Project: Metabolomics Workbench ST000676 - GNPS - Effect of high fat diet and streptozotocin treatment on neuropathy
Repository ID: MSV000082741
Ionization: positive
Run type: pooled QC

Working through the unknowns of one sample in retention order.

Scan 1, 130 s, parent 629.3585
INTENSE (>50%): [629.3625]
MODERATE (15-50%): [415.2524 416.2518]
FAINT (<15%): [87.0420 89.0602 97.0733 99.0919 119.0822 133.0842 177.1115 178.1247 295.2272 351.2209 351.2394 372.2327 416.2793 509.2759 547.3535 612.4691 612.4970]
By mass alone: 99.0919 C5H11N2+, 89.0602 C4H9O2+. No formula scored well. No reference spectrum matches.

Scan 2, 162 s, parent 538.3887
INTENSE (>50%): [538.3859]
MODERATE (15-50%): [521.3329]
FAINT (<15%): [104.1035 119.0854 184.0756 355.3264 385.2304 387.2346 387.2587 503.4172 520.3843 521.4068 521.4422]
Composition C27H57NO7P+; not identified further. A better scan would help confirm this.

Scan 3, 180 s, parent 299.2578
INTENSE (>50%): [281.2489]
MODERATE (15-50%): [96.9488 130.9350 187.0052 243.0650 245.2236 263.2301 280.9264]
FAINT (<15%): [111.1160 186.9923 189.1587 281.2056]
Tentative composition C18H35O3+. A better scan would help confirm this.

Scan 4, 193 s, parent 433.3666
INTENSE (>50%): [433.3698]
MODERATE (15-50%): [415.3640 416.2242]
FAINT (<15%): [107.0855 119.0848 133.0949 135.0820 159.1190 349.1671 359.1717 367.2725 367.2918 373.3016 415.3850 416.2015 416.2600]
By mass alone: 119.0848 C9H11+, 107.0855 C8H11+. No formula scored well. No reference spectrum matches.

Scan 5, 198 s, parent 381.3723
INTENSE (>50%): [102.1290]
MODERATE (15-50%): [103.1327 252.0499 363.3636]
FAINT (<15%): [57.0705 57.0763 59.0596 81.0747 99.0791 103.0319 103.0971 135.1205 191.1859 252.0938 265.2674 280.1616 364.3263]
By mass alone: 59.0596 C2H7N2+, 57.0705 C4H9+. No formula scored well. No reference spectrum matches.

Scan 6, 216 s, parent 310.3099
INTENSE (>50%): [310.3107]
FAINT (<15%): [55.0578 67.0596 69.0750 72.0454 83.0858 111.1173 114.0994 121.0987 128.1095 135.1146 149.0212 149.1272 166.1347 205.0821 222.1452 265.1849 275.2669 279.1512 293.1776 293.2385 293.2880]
Composition C20H40NO+; not identified further. A better scan would help confirm this.

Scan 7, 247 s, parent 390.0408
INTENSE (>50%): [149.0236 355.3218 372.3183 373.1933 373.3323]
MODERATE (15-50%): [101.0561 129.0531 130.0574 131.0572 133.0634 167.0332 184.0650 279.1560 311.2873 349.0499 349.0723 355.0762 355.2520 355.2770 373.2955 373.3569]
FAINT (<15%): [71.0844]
No formula scored well. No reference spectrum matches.

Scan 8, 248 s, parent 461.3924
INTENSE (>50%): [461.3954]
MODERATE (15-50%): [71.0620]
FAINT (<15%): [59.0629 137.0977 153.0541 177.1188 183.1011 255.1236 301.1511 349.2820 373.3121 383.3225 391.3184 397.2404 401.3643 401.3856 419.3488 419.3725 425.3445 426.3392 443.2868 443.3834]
No formula scored well. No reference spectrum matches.

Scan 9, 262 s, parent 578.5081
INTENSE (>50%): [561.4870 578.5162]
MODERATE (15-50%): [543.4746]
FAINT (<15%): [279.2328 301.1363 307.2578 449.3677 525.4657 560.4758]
Tentative composition C36H66NO4+. The selected precursor is its M+2 isotope peak.

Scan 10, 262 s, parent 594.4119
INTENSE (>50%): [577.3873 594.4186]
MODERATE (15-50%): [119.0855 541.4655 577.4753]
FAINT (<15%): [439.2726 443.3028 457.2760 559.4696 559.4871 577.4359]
Tentative formulas, best first: C32H56N3O7+ (score 0.52, explains 48%). Assuming C32H56N3O7+: peaks explained: 577.3873 C32H53N2O7+, 119.0855 C9H11+. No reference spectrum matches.

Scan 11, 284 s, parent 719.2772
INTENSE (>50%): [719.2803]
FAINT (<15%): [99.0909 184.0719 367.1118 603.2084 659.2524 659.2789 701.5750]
Neutral losses: C2H4O2 to 659.2524. By mass alone: 99.0909 C5H11N2+. Tentative formulas, best first: C26H48N4O17P+ (score 0.17, explains 91%). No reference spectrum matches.

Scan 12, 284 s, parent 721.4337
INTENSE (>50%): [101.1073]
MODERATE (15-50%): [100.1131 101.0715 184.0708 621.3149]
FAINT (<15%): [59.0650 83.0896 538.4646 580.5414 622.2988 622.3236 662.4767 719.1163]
By mass alone: 101.1073 C5H13N2+, 101.0715 C4H9N2O+. No formula scored well. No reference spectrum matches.

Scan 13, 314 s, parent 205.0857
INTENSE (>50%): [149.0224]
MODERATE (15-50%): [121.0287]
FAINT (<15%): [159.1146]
[M+H-H2O]+ of C12H14O4, probably Monobutyl phthalate, CCCCOC(=O)c1ccccc1C(=O)O.
Structure candidates for C12H14O4 [M+H-H2O]+, most likely first: Monobutyl phthalate, CCCCOC(=O)c1ccccc1C(=O)O (82%); none of these (18%)
Peak formulas, by exact mass: 121.0287: C7H5O2+ (loss of C5H8O); 149.0224: C8H5O3+ (loss of C4H8)

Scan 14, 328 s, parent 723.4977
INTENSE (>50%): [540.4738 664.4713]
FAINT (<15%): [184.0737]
Tentative composition C39H73NaO8P+. This ion alone may not settle the call.

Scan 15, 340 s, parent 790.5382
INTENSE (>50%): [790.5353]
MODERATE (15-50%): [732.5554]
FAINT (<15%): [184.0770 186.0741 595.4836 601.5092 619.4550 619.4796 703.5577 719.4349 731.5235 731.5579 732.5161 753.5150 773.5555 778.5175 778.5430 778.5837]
Tentative composition C43H78NNaO8P+. A better scan would help confirm this.

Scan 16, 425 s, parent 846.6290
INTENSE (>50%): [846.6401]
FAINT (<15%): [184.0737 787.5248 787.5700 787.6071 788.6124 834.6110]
Tentative composition C48H88NNaO7P+. The selected precursor is its M+2 isotope peak.

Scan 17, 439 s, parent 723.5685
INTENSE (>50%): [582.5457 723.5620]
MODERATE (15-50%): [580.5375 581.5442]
Tentative composition C38H80N2O8P+. This ion alone may not settle the call.
Peak formulas, by exact mass: 582.5457: C36H72NO4+; 723.5620: C38H80N2O8P+ precursor

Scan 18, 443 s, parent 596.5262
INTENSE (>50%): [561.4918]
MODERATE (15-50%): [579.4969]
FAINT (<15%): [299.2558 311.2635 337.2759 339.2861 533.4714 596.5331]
Composition C36H70NO5+; not identified further. A better scan would help confirm this.

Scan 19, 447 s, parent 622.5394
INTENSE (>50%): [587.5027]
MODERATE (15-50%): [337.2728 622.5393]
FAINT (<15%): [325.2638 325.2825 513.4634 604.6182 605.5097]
Tentative composition C38H72NO5+.
Peak formulas, by exact mass: 337.2728: C21H37O3+; 587.5027: C38H67O4+ (loss of H2O + NH3); 622.5393: C38H72NO5+ precursor

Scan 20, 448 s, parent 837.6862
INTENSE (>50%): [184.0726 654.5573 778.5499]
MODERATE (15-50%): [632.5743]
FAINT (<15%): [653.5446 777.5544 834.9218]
Tentative composition C49H94N2O6P+.
Peak formulas, by exact mass: 184.0726: C5H15NO4P+; 632.5743: C37H79NO4P+; 654.5573: C39H77NO4P+

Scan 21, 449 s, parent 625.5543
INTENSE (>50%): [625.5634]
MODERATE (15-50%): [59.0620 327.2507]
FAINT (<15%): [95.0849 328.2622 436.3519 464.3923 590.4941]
Composition C37H73N2O5+; not identified further. This ion alone may not settle the call.

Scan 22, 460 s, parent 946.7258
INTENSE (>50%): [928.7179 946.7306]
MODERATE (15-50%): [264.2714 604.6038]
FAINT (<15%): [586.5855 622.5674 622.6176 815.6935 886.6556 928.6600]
Neutral losses: C12H20O10 to 622.6176. No formula scored well. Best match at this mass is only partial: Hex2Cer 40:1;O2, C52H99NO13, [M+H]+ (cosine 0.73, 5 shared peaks).
